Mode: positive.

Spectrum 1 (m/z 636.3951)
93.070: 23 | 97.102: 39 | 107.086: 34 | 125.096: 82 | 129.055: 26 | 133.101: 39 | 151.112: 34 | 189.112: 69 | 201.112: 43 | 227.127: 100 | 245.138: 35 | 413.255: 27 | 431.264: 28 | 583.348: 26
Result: Best ion formula, uncertain: C31H58NO12+. Elutes at 4.7 min.
Peak formulas, by exact mass: 93.070 = C7H9+; 97.102 = C7H13+; 107.086 = C8H11+; 125.096 = C8H13O+; 129.055 = C6H9O3+; 133.101 = C10H13+; 151.112 = C10H15O+; 189.112 = C9H17O4+; 201.112 = C10H17O4+; 227.127 = C12H19O4+; 245.138 = C12H21O5+; 413.255 = C22H37O7+; 431.264 = C22H39O8+; 583.348 = C31H51O10+ (2 H2O + NH3 lost)

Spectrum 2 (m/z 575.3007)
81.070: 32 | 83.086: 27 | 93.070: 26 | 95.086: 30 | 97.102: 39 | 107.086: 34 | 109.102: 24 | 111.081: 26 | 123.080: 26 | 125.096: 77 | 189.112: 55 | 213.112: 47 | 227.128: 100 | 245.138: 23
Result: Tentative formulas, best first: C35H43O7+ (score 0.63, explains 88%). Assuming C35H43O7+: assigned ions: 245.138 C12H21O5+, 227.128 C12H19O4+, 213.112 C11H17O4+, 189.112 C9H17O4+, 125.096 C8H13O+, 123.080 C8H11O+, 111.081 C7H11O+, 109.102 C8H13+, 107.086 C8H11+, 97.102 C7H13+, 95.086 C7H11+, 93.070 C7H9+, 83.086 C6H11+, 81.070 C6H9+. Elutes at 4.7 min.

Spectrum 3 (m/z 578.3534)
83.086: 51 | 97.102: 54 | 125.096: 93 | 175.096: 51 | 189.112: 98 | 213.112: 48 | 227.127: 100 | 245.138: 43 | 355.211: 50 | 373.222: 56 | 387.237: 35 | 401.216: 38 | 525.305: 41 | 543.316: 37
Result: Best ion formula, uncertain: C28H52NO11+. Elutes at 4.7 min.
Peak formulas, by exact mass: 83.086 = C6H11+; 97.102 = C7H13+; 125.096 = C8H13O+; 175.096 = C8H15O4+; 189.112 = C9H17O4+; 213.112 = C11H17O4+; 227.127 = C12H19O4+; 245.138 = C12H21O5+; 355.211 = C19H31O6+; 373.222 = C19H33O7+; 387.237 = C20H35O7+; 401.216 = C20H33O8+; 525.305 = C28H45O9+ (2 H2O + NH3 lost); 543.316 = C28H47O10+ (H2O + NH3 lost)

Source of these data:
Listed for the study as a whole: Homo sapiens, environmental samples
MS platform: Orbitrap (Q-Exactive)
Preparation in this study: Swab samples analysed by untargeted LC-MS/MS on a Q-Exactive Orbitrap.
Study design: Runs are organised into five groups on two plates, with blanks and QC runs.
Material: swab
Repository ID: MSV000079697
